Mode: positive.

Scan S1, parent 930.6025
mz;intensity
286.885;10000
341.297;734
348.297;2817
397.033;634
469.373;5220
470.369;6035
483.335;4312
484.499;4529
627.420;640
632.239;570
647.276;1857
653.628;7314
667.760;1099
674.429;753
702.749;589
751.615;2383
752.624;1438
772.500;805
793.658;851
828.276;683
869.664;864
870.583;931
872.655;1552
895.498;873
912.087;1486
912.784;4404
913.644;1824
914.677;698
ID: Tentative composition C49H89NO13P+. RT = 50.8 min

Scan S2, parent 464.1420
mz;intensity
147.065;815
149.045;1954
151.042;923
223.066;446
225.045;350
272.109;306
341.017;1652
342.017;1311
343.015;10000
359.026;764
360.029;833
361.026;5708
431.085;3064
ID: By mass alone: 149.045 C5H9O5+, 147.065 C6H11O4+. RT = 50.4 min

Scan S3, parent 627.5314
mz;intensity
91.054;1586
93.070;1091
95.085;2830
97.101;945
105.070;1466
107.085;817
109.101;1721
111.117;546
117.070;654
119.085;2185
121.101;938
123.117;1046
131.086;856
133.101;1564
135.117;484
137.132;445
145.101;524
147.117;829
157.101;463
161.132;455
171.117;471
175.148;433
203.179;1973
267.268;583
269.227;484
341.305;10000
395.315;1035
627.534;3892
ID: Tentative composition C41H71O4+. RT = 49.9 min.
Peaks: m/z 91.054 C7H7+; m/z 93.070 C7H9+; m/z 95.085 C7H11+; m/z 97.101 C7H13+; m/z 105.070 C8H9+; m/z 107.085 C8H11+; m/z 109.101 C8H13+; m/z 111.117 C8H15+; m/z 117.070 C9H9+; m/z 119.085 C9H11+; m/z 121.101 C9H13+; m/z 123.117 C9H15+; m/z 131.086 C10H11+; m/z 133.101 C10H13+; m/z 135.117 C10H15+; m/z 137.132 C10H17+; m/z 145.101 C11H13+; m/z 147.117 C11H15+; m/z 157.101 C12H13+; m/z 161.132 C12H17+; m/z 171.117 C13H15+; m/z 175.148 C13H19+; m/z 203.179 C15H23+; m/z 267.268 C18H35O+; m/z 269.227 C20H29+; m/z 341.305 C21H41O3+; m/z 395.315 C24H43O4+; m/z 627.534 C41H71O4+ (precursor)

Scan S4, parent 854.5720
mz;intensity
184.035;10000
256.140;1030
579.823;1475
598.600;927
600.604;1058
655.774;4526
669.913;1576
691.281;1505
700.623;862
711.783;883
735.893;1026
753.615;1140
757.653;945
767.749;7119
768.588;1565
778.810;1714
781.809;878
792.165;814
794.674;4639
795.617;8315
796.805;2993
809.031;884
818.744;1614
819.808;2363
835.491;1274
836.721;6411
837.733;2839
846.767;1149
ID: Tentative composition C43H85NO13P+. This ion alone may not settle the call. Some main peaks are unassigned, so the spectrum may be mixed. RT = 49.9 min

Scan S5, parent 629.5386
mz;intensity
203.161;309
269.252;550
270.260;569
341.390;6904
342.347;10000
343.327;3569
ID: Tentative composition C41H71O4+. The selected precursor is its M+2 isotope peak. RT = 50.1 min

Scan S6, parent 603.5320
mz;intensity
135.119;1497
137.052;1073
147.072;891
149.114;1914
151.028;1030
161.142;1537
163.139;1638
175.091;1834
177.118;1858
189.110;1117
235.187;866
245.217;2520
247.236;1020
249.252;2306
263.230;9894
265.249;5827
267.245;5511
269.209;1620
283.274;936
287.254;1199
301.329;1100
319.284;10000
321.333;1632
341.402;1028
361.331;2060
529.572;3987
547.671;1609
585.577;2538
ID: Tentative composition C39H71O4+. RT = 50.3 min

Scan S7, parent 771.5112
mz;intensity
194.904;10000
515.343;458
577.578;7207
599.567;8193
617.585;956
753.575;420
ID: Tentative composition C40H77NaO10P+. This ion alone may not settle the call. RT = 49.9 min

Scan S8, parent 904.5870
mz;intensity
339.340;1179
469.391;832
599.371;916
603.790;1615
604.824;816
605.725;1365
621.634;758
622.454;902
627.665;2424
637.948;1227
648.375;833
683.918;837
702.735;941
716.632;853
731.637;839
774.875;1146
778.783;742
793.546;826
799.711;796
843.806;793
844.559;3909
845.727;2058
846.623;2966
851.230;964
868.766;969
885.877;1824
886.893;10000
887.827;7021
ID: Tentative composition C47H87NO13P+. Some main peaks are unassigned, so the spectrum may be mixed. RT = 50.0 min

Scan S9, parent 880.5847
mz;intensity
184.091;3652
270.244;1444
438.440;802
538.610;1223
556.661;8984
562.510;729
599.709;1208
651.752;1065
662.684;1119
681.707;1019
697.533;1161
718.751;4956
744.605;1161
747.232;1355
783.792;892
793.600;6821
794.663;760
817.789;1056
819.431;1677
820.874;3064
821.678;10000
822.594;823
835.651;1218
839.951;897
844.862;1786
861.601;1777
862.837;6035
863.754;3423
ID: Tentative composition C45H87NO13P+. A better scan would help confirm this. Some main peaks are unassigned, so the spectrum may be mixed. RT = 50.5 min

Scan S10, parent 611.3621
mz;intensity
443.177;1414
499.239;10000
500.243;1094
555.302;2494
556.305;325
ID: Tentative composition C40H52O3P+. Estimated probability 0.66. RT = 49.9 min.
Peaks: m/z 443.177 C28H28O3P+; m/z 499.239 C32H36O3P+; m/z 555.302 C36H44O3P+ (loss of C4H8)
Ranked candidates for C40H51O3P [M+H]+: 0.10 CC(C)(C)c1ccc(OP(Oc2ccc(-c3ccccc3)cc2)Oc2ccc(C(C)(C)C)cc2C(C)(C)C)c(C(C)(C)C)c1 (in silico); 0.90 not listed

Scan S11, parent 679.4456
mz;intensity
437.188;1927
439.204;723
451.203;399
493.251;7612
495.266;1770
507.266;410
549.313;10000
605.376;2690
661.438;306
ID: Ranked ion formulas (unconfirmed): C42H64O5P+ 0.44; C32H63N4O11+ 0.12. RT = 50.1 min

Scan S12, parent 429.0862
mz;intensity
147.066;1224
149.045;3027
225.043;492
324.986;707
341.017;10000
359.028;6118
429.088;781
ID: Reads as siloxane background ion. Estimated probability 0.95. RT = 50.4 min

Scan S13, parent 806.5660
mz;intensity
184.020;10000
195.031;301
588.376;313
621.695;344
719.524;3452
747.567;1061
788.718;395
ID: Tentative composition C46H81NO8P+. A better scan would help confirm this. RT = 49.8 min

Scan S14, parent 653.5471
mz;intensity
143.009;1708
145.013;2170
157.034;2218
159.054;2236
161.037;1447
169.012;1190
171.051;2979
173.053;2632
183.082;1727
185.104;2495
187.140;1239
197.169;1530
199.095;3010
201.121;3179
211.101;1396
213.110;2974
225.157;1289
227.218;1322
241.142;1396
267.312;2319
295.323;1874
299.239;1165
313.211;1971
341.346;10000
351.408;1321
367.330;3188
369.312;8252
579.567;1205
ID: The ion is C43H73O4+. A better scan would help confirm this. Some main peaks are unassigned, so the spectrum may be mixed. RT = 50.8 min

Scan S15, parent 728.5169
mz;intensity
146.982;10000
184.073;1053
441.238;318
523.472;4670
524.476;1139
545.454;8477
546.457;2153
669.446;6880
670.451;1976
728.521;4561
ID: Likely formula C38H76NO8P ([M+Na]+, ion C38H76NNaO8P+). Estimated probability 0.88. RT = 50.8 min.
Peaks: m/z 146.982 C2H5NaO4P+; m/z 523.472 C33H63O4+; m/z 669.446 C35H67NaO8P+ (loss of C3H9N); m/z 728.521 C38H76NNaO8P+ (precursor)

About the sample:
Source: Homo sapiens
MS platform: LTQ Orbitrap Velos
Study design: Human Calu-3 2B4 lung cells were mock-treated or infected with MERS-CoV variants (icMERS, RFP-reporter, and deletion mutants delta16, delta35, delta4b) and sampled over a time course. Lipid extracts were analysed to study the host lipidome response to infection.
Time: 12 hours
Method: lipidomics, positive mode
Material: Calu-3 2B4 cells
Treatment: MERS-CoV delta16 mutant infection
Data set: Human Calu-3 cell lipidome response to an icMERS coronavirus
